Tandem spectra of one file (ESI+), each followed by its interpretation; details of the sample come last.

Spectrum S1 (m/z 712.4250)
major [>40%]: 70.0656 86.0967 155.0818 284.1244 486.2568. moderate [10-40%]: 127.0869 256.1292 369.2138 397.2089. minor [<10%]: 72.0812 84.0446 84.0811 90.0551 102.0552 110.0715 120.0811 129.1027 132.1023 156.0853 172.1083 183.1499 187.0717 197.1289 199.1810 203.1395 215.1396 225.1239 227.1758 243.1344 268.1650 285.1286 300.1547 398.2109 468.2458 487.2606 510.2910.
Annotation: Likely formula C33H57N7O10 ([M+H]+, ion C33H58N7O10+). Estimated probability 0.86. Retention time: 3.0 min.
Peak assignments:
  486.2568 C21H36N5O8+
  284.1244 C12H18N3O5+
  256.1292 C11H18N3O4+
  243.1344 C11H19N2O4+
  215.1396 C10H19N2O3+
  203.1395 C9H19N2O3+
  199.1810 C11H23N2O+
  197.1289 C10H17N2O2+
  187.0717 C7H11N2O4+
  155.0818 C7H11N2O2+
  127.0869 C6H11N2O+
  110.0715 C5H8N3+
  102.0552 C4H8NO2+
  90.0551 C3H8NO2+
  86.0967 C5H12N+
  84.0811 C5H10N+
  84.0446 C4H6NO+
  72.0812 C4H10N+
  70.0656 C4H8N+

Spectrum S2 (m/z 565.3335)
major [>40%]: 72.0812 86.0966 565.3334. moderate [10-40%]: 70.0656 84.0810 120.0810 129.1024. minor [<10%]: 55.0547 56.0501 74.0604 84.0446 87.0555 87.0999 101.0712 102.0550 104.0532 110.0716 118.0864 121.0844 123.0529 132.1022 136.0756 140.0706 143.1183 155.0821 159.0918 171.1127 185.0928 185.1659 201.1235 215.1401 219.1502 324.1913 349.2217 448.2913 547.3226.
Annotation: Ranked ion formulas (unconfirmed): C27H45N6O7+, score 0.08. Fragments with one fitting formula: 155.0821 C7H11N2O2+, 143.1183 C7H15N2O+, 120.0810 C8H10N+, 110.0716 C5H8N3+, 102.0550 C4H8NO2+, 87.0555 C3H7N2O+, 86.0966 C5H12N+, 84.0810 C5H10N+, 84.0446 C4H6NO+, 74.0604 C3H8NO+, 72.0812 C4H10N+, 70.0656 C4H8N+, 56.0501 C3H6N+. Commonly read as 120.0810 (phenylalanine immonium), 86.0966 (leucine or isoleucine immonium), 84.0810 (lysine or pipecolate immonium), though other structures fit. Retention time: 3.0 min.

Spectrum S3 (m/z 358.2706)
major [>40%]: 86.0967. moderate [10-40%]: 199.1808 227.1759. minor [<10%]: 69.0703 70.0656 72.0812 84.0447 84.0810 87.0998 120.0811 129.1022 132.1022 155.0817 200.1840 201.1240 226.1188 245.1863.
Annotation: Likely formula C18H35N3O4 ([M+H]+, ion C18H36N3O4+). Estimated probability 0.99. Retention time: 3.1 min.
Peak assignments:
  245.1863 C12H25N2O3+
  227.1759 C12H23N2O2+
  199.1808 C11H23N2O+
  86.0967 C5H12N+
  70.0656 C4H8N+
Ranked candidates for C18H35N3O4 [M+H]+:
  Leu-leu-leu, CC(C)CC(N)C(=O)NC(CC(C)C)C(=O)NC(CC(C)C)C(=O)O, p=0.15
  Ile-Ile-Ile, CCC(C)C(N)C(=O)NC(C(=O)NC(C(=O)O)C(C)CC)C(C)CC, p=0.04
  not listed, p=0.81

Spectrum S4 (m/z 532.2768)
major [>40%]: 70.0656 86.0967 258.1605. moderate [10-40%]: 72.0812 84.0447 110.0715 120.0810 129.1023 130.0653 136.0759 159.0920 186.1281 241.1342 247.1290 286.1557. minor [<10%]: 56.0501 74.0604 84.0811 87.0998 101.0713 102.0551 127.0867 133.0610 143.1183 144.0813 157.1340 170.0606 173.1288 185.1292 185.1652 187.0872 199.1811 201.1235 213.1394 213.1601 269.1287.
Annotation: Best ion formula, uncertain: C26H38N5O7+. Estimated probability 0.80. Retention time: 3.1 min.
Peak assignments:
  286.1557 C16H20N3O2+
  258.1605 C15H20N3O+
  247.1290 C10H19N2O5+
  241.1342 C15H17N2O+
  213.1601 C11H21N2O2+
  213.1394 C14H17N2+
  201.1235 C9H17N2O3+
  187.0872 C11H11N2O+
  186.1281 C13H16N+
  185.1652 C10H21N2O+
  173.1288 C8H17N2O2+
  170.0606 C11H8NO+
  159.0920 C10H11N2+
  157.1340 C8H17N2O+
  136.0759 C8H10NO+
  130.0653 C9H8N+
  127.0867 C6H11N2O+
  120.0810 C8H10N+
  110.0715 C5H8N3+
  102.0551 C4H8NO2+
  101.0713 C4H9N2O+
  86.0967 C5H12N+
  84.0811 C5H10N+
  84.0447 C4H6NO+
  74.0604 C3H8NO+
  72.0812 C4H10N+
  70.0656 C4H8N+

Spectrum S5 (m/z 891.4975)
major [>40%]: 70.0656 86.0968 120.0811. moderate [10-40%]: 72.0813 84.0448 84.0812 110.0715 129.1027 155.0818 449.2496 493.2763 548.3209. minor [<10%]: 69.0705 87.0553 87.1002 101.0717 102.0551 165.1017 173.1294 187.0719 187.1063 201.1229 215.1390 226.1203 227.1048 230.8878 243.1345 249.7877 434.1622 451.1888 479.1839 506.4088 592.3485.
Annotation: Best ion formula, uncertain: C44H68N8NaO10+. This ion alone may not settle the call. Estimated probability 0.59. Retention time: 3.0 min.
Peak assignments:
  226.1203 C13H17NNaO+
  215.1390 C10H19N2O3+
  201.1229 C9H17N2O3+
  187.1063 C6H16N2NaO3+
  187.0719 C7H11N2O4+
  165.1017 C9H13N2O+
  155.0818 C7H11N2O2+
  120.0811 C8H10N+
  110.0715 C5H8N3+
  102.0551 C4H8NO2+
  101.0717 C4H9N2O+
  87.0553 C3H7N2O+
  86.0968 C5H12N+
  84.0812 C5H10N+
  84.0448 C4H6NO+
  72.0813 C4H10N+
  70.0656 C4H8N+
  69.0705 C5H9+

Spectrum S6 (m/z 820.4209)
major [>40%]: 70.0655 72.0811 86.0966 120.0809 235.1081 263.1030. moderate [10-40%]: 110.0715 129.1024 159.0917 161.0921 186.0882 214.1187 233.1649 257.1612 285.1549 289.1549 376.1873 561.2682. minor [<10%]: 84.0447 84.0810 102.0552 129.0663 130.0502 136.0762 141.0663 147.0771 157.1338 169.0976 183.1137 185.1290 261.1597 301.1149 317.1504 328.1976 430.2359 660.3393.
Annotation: Fragments with one fitting formula: 169.0976 C8H13N2O2+, 161.0921 C6H13N2O3+, 159.0917 C10H11N2+, 157.1338 C8H17N2O+, 147.0771 C5H11N2O3+, 141.0663 C6H9N2O2+, 136.0762 C8H10NO+, 130.0502 C5H8NO3+, 129.0663 C5H9N2O2+, 120.0809 C8H10N+, 110.0715 C5H8N3+, 102.0552 C4H8NO2+, 86.0966 C5H12N+, 84.0810 C5H10N+, 84.0447 C4H6NO+, 72.0811 C4H10N+, 70.0655 C4H8N+. Commonly read as 120.0809 (phenylalanine immonium), 86.0966 (leucine or isoleucine immonium), 70.0655 (proline immonium), though other structures fit. Retention time: 3.1 min.

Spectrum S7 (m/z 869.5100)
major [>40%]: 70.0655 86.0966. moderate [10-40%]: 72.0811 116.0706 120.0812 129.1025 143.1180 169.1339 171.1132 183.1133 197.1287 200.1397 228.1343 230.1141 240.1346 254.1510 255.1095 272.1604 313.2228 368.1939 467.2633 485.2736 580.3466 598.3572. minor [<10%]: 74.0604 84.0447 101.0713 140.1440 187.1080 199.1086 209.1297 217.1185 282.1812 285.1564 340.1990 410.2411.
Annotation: Fragments with one fitting formula: 171.1132 C8H15N2O2+, 169.1339 C9H17N2O+, 143.1180 C7H15N2O+, 140.1440 C9H18N+, 120.0812 C8H10N+, 116.0706 C5H10NO2+, 101.0713 C4H9N2O+, 86.0966 C5H12N+, 84.0447 C4H6NO+, 74.0604 C3H8NO+, 72.0811 C4H10N+, 70.0655 C4H8N+. Commonly read as 86.0966 (leucine or isoleucine immonium), 70.0655 (proline immonium), though other structures fit. Retention time: 3.0 min.

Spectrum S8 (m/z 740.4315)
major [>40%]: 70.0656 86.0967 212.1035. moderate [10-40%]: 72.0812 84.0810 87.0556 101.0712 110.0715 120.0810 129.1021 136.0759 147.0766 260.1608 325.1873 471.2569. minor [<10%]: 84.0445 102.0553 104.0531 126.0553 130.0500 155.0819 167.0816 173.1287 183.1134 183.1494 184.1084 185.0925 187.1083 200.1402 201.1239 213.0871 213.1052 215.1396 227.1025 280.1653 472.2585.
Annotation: Fragments with one fitting formula: 173.1287 C8H17N2O2+, 155.0819 C7H11N2O2+, 147.0766 C5H11N2O3+, 136.0759 C8H10NO+, 130.0500 C5H8NO3+, 120.0810 C8H10N+, 110.0715 C5H8N3+, 102.0553 C4H8NO2+, 101.0712 C4H9N2O+, 87.0556 C3H7N2O+, 86.0967 C5H12N+, 84.0810 C5H10N+, 84.0445 C4H6NO+, 72.0812 C4H10N+, 70.0656 C4H8N+. Commonly read as 120.0810 (phenylalanine immonium), 86.0967 (leucine or isoleucine immonium), 70.0656 (proline immonium), though other structures fit. Retention time: 3.0 min.

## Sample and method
Organism: Mus musculus
Instrument: Q Exactive
This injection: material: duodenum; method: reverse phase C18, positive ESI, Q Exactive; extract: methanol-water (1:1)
Data set: ABX 3D Mouse Plates 1-16
